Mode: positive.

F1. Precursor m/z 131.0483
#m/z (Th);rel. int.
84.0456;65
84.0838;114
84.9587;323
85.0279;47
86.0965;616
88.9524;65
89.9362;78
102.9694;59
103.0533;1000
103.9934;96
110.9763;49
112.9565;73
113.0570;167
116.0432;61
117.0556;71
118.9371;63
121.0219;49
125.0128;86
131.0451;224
Mass differences fit CO to 103.0533. No formula scored well. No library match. RT = 1.0 min

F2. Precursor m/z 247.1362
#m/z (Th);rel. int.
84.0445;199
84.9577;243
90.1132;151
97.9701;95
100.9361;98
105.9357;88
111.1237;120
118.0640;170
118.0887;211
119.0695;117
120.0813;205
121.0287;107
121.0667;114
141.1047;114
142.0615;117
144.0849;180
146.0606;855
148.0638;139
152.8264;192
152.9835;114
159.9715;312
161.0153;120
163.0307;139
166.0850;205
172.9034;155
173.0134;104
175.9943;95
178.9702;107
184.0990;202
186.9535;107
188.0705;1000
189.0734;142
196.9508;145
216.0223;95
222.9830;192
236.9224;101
Small ions: 119.0695 C5H11O3+. No formula scored well. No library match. RT = 1.1 min

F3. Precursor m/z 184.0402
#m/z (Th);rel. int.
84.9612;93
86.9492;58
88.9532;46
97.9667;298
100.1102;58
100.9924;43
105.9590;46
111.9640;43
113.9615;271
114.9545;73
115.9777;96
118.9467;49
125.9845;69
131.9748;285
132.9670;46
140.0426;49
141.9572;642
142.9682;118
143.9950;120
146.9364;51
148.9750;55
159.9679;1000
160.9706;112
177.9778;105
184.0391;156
Likely inorganic or metal-containing ion. RT = 1.1 min

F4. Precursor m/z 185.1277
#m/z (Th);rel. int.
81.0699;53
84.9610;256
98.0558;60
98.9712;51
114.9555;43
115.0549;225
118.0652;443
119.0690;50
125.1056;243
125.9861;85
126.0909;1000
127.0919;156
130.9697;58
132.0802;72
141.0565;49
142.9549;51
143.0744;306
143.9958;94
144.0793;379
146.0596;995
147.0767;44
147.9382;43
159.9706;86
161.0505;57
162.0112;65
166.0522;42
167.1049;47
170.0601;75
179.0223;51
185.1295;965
Mass differences fit C2H4O2 to 125.1056. Small ions: 126.0909 C7H12NO+, 81.0699 C6H9+. No formula scored well. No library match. RT = 2.1 min

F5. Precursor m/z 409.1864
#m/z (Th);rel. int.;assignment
118.0654;64;C8H8N+
144.0786;74;
146.0591;296;C9H8NO+
147.0626;61;
159.0896;42;
188.0704;1000;C11H10NO2+
189.0737;99;
205.0976;879;
206.1003;113;
227.0753;44;
Composition C22H25N4O4+; not identified further. This scan alone may not settle the call. RT = 2.1 min

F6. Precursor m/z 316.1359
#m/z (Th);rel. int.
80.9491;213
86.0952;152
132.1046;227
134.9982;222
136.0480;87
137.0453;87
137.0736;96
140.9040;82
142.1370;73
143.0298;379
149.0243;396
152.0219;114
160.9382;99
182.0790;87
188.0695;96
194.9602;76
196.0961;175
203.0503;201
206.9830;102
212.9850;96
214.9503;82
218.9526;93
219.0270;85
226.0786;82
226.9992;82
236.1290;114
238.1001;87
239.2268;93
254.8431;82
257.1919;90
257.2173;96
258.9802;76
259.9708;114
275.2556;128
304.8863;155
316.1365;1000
Composition C12H23NNaO7+; not identified further. Another ion of the same compound would help confirm this. Much of the strong signal is not assigned to this ion. RT = 0.5 min

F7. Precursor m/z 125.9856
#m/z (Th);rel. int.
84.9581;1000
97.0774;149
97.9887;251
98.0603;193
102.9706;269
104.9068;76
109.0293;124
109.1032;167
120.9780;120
Likely inorganic or metal-containing ion. RT = 1.9 min

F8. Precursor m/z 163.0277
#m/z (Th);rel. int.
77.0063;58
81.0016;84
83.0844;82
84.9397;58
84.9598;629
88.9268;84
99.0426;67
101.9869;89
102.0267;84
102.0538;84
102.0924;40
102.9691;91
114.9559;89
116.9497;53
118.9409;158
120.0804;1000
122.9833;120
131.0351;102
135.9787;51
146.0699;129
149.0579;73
Likely inorganic or metal-containing ion. This scan alone may not settle the call. RT = 1.0 min

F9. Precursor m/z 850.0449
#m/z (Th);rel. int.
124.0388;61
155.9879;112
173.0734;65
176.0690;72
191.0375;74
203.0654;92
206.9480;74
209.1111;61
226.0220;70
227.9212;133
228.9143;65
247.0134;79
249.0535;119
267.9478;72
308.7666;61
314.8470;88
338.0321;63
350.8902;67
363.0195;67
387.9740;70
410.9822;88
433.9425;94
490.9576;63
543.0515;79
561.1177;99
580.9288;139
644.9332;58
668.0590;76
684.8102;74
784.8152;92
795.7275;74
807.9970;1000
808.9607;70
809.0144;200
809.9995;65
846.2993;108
Mass differences fit C3H6 to 807.9970. Small ions: 124.0388 C6H6NO2+. No formula scored well. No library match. RT = 0.7 min

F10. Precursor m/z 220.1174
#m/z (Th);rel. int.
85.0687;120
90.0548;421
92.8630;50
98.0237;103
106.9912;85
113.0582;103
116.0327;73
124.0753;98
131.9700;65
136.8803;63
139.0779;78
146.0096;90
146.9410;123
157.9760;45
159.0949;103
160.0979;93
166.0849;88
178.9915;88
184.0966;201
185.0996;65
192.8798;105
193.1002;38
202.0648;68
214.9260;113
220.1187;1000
[M+H]+ of C9H17NO5; a weak lead is pantothenic acid, CC(C)(CO)C(O)C(=O)NCCC(=O)O or something close to it. RT = 2.0 min

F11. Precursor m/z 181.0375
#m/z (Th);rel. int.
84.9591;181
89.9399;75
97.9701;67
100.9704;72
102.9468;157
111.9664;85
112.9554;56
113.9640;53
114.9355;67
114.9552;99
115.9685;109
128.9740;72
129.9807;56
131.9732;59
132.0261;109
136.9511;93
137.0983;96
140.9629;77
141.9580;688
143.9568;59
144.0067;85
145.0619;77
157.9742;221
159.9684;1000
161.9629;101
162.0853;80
Likely inorganic or metal-containing ion. RT = 1.6 min

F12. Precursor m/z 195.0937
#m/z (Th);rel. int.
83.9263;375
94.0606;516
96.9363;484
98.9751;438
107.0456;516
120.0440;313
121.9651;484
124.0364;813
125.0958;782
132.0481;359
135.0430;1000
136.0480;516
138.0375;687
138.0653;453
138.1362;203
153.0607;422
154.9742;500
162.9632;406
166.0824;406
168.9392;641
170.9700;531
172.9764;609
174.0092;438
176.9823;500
No formula scored well. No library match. RT = 1.8 min

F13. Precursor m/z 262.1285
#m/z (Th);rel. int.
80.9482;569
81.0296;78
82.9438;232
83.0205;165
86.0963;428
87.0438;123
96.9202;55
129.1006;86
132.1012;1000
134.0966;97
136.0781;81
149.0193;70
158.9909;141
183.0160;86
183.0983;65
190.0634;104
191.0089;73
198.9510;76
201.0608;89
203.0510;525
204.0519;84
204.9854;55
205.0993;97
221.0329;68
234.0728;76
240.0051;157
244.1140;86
Likely formula C11H19NO6 ([M+H]+, ion C11H20NO6+). RT = 0.5 min

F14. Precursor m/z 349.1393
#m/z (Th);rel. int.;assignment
131.0469;143;
131.0663;120;
144.0770;304;
146.0599;308;C9H8NO+
147.0291;102;C5H7O5+
154.0645;132;C11H8N+
155.0677;128;
156.0794;334;C11H10N+
159.0917;135;C10H11N2+
162.0777;113;C9H10N2O+•
169.1324;147;C9H17N2O+
170.0565;102;C8H10O4+•
172.0750;132;C11H10NO+
188.0699;1000;C11H10NO2+
193.0734;135;C10H11NO3+•
196.0805;214;C6H14NO6+
197.1253;117;
198.0590;132;
202.0829;128;
205.0993;139;
208.1024;173;
215.0824;120;
218.0683;124;C11H10N2O3+•
219.1114;120;C12H15N2O2+
229.0914;304;
236.0592;113;
241.1120;158;
261.0705;117;
276.1249;361;
277.0602;150;
295.0621;105;
296.0938;105;
303.9652;109;
304.1437;188;
332.1096;154;
349.1401;323;C17H21N2O6+ (precursor)
Likely formula C17H20N2O6 ([M+H]+, ion C17H21N2O6+). RT = 2.1 min

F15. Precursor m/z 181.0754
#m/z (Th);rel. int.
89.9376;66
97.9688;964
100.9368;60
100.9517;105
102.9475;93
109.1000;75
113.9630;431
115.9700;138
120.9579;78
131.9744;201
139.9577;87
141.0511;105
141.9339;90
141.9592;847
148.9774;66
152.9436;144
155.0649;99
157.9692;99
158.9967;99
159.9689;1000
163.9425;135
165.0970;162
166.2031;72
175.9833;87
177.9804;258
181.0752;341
Likely inorganic or metal-containing ion. RT = 1.7 min

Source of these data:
Organism: Homo sapiens
Mass spectrometer: maXis 4G
Preparation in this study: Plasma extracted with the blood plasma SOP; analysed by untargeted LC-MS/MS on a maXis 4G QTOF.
Clinical group: healthy
Material: blood plasma
Data set: Nobel twin study blood plasma
Keywords: blood, serum, twins, NAFLD, Cirrhosis
MassIVE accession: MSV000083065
